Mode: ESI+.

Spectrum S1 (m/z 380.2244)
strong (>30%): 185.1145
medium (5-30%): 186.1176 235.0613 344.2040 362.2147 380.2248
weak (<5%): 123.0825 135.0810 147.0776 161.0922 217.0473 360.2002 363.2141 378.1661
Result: Neutral losses: H2O to 362.2147, 2 H2O to 344.2040. Elutes at 167 s.

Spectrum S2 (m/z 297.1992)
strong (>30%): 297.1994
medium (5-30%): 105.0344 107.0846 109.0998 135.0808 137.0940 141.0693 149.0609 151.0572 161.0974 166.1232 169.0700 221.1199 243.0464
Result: By mass alone: 166.1232 C10H16NO+, 135.0808 C9H11O+. Elutes at 175 s.

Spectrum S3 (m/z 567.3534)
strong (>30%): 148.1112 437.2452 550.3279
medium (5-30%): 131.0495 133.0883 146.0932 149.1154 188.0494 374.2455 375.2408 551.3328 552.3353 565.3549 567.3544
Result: Ion formula probably C32H47N4O5+. Elutes at 183 s.
Fragment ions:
567.3544: C32H47N4O5+ precursor
550.3279: C32H44N3O5+
148.1112: C10H14N+
146.0932: C5H12N3O2+
131.0495: C9H7O+

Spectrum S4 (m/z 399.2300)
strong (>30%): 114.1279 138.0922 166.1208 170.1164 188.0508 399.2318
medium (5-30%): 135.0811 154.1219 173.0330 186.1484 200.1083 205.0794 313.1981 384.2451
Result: By mass alone: 138.0922 C8H12NO+, 135.0811 C9H11O+, 114.1279 C7H16N+. Elutes at 185 s.

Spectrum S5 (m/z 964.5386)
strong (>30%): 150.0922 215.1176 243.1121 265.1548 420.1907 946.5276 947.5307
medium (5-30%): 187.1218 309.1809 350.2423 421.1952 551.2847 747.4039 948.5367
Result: Neutral losses: H2O to 946.5276. By mass alone: 150.0922 C9H12NO+. Elutes at 212 s.

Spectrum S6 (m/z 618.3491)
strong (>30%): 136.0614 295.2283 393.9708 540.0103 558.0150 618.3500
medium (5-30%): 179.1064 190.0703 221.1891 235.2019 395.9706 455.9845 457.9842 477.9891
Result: Ion formula probably C26H48N7O10+. The call may need more than this one scan. Elutes at 260 s.

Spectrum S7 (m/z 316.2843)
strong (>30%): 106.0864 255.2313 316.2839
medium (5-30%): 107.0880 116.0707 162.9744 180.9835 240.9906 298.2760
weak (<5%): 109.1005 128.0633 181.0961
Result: Likely N,N-bis(2-hydroxyethyl)tetradecanamide, CCCCCCCCCCCCCC(=O)N(CCO)CCO or a close isomer (C18H37NO3, [M+H]+). Class: Fatty Acyls. Elutes at 314 s.
Chance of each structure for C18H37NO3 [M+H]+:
N,N-bis(2-hydroxyethyl)tetradecanamide, CCCCCCCCCCCCCC(=O)N(CCO)CCO, p=71%
other, p=29%
Fragment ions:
316.2839: C18H38NO3+ precursor
255.2313: C16H31O2+
116.0707: C5H10NO2+
109.1005: C8H13+
106.0864: C4H12NO2+

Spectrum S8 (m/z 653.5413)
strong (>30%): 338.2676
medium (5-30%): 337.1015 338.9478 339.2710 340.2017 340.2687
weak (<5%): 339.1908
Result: Tentatively N,N-bis(2-hydroxyethyl)tetradecanamide, CCCCCCCCCCCCCC(=O)N(CCO)CCO or a related isomer (C18H37NO3, [2M+Na]+). Another ion of the same compound would help confirm this. Elutes at 316 s.

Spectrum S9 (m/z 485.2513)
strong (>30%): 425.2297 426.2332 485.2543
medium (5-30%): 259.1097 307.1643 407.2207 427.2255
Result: Ion formula probably C26H38NaO7+. Elutes at 320 s.
Chance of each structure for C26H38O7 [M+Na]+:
COC1=C(OC)C(OC(C)=O)C(CC=C(C)CCC=C(C)CC2CC(C)C(=O)O2)C(C)C1=O, p=15%
C=CC1(C)CCC2=C(C(OC(C)=O)CC3C(C)(COC(C)=O)CCC(O)C23C)C1OC(C)=O, p=3%
other, p=82%
Fragment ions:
485.2543: C26H38NaO7+ precursor
425.2297: C24H34NaO5+

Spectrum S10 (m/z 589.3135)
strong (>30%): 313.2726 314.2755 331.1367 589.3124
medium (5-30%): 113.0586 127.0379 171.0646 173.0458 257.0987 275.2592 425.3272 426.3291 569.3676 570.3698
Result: Ion formula probably C29H50O10P+. Elutes at 363 s.
Fragment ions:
589.3124: C29H50O10P+ precursor
425.3272: C25H45O5+
313.2726: C19H37O3+
275.2592: C16H35O3+
171.0646: C8H11O4+
127.0379: C6H7O3+
113.0586: C6H9O2+

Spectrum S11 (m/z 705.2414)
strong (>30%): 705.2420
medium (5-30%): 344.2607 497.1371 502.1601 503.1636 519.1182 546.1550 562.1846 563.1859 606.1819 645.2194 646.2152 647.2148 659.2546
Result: Neutral losses: C2H4O2 to 645.2194, C8H13NO5 to 502.1601. Elutes at 367 s.

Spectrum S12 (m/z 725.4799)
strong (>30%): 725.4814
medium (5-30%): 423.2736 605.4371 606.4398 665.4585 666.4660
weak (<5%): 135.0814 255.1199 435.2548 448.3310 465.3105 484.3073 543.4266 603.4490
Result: Neutral losses: C2H4O2 to 665.4585. By mass alone: 135.0814 C9H11O+. Elutes at 396 s.

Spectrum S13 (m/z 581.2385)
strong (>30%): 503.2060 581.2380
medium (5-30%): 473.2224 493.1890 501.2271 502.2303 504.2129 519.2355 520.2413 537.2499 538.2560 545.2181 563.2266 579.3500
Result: Neutral losses: H2O to 563.2266, 2 H2O to 545.2181, CO2 to 537.2499. Formula candidates: C31H34N4NaO6+, score 0.11. Elutes at 398 s.

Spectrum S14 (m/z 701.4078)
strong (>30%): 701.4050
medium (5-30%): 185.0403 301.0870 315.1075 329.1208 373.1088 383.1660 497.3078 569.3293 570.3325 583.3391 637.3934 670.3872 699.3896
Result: Neutral losses: CH2O2 + H2O to 637.3934. Formula candidates: C41H54FN4O5+, score 0.34. Elutes at 408 s.

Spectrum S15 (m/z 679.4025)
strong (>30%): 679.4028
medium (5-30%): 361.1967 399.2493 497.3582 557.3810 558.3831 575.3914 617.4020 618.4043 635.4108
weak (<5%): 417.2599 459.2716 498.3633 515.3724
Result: C35H60NaO11+; most likely C35H60O11 as [M+Na]+. No structure assigned. Elutes at 412 s.
Fragment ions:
679.4028: C35H60NaO11+ precursor
635.4108: C34H60NaO9+
617.4020: C34H58NaO8+
497.3582: C30H50NaO4+
459.2716: C25H40NaO6+
417.2599: C23H38NaO5+
399.2493: C23H36NaO4+

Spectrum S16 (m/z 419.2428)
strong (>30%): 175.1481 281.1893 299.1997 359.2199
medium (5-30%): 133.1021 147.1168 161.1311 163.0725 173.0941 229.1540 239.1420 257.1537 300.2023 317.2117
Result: C24H35O6+; most likely C24H34O6 as [M+H]+. No structure assigned. Elutes at 423 s.
Fragment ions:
359.2199: C22H31O4+
317.2117: C20H29O3+
299.1997: C20H27O2+
281.1893: C20H25O+
257.1537: C17H21O2+
239.1420: C17H19O+
175.1481: C13H19+
147.1168: C11H15+
133.1021: C10H13+

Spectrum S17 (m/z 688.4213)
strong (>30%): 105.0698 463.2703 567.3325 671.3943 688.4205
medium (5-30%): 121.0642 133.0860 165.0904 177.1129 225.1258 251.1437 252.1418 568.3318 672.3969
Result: Neutral losses: NH3 to 671.3943. By mass alone: 105.0698 C8H9+. Formula candidates: C34H62N3O9S+, score 0.15. Elutes at 439 s.

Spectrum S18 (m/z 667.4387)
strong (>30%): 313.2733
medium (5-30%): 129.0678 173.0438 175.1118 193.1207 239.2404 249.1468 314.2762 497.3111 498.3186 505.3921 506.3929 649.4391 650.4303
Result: Not annotated. Elutes at 455 s.

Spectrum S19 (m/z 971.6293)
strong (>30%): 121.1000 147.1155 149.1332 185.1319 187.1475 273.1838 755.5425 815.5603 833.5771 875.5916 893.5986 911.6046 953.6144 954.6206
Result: Neutral losses: H2O to 953.6144, C2H4O2 to 911.6046. By mass alone: 149.1332 C11H17+. Elutes at 456 s.

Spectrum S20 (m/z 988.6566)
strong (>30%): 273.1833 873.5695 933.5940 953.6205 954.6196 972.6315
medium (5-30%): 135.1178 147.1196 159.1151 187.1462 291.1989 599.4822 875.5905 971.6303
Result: Neutral losses: NH3 to 971.6303, H2O + NH3 to 953.6205. By mass alone: 135.1178 C10H15+. Elutes at 458 s.

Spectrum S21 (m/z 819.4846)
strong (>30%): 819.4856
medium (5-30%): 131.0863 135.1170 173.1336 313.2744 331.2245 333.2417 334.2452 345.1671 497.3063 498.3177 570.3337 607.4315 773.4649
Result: By mass alone: 135.1170 C10H15+, 131.0863 C10H11+. Elutes at 510 s.

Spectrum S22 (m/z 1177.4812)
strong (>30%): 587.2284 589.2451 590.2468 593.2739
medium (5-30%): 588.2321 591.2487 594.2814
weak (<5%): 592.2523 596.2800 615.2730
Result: Ion formula probably C70H65N8O10+. Another ion of the same compound would help confirm this. Much of the strong signal is not assigned to this ion. Elutes at 527 s.

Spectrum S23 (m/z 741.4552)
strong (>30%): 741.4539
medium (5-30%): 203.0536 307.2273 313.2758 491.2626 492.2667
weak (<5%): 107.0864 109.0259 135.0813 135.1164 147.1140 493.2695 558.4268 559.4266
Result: Ion formula probably C41H66NaO10+. Elutes at 564 s.
Fragment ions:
741.4539: C41H66NaO10+ precursor
492.2667: C25H41NaO8+•
307.2273: C19H31O3+
135.1164: C10H15+
135.0813: C9H11O+
109.0259: C4H6NaO2+
107.0864: C8H11+

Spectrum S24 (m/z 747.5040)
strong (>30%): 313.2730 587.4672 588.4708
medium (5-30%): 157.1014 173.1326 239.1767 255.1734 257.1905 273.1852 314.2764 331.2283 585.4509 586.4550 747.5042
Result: Ion formula probably C43H71O10+. Another ion of the same compound would help confirm this. Elutes at 578 s.
Fragment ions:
747.5042: C43H71O10+ precursor
588.4708: C37H64O5+•
587.4672: C37H63O5+
586.4550: C37H62O5+•
585.4509: C37H61O5+
331.2283: C21H31O3+
313.2730: C19H37O3+
273.1852: C18H25O2+
257.1905: C18H25O+
255.1734: C18H23O+
173.1326: C13H17+
157.1014: C12H13+

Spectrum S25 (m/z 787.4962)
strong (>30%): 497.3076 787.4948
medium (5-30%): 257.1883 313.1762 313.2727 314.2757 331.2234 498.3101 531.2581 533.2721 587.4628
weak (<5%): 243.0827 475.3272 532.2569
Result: Not annotated. Elutes at 588 s.

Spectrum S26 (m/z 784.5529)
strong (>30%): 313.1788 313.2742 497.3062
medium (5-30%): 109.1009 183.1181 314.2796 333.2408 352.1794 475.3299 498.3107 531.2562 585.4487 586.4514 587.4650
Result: By mass alone: 109.1009 C8H13+. Elutes at 590 s.

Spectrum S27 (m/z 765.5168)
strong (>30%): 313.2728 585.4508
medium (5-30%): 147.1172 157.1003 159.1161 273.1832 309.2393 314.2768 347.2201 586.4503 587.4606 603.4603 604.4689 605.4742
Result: Neutral losses: C6H10O5 to 603.4603, C6H12O6 to 585.4508. By mass alone: 159.1161 C12H15+, 147.1172 C11H15+. Elutes at 604 s.

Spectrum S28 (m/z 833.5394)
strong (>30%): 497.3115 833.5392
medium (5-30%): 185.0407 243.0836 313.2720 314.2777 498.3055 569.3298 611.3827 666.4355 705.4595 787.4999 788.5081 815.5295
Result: Neutral losses: H2O to 815.5295, C2H6O to 787.4999. Elutes at 611 s.

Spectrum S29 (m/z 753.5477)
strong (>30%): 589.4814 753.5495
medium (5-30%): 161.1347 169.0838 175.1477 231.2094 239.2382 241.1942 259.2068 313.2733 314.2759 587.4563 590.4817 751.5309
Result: Not annotated. Elutes at 611 s.

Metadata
Species: Cyanobacteria
Acquired on: maXis
Study: Cyanobacteria Plate 32 33 34
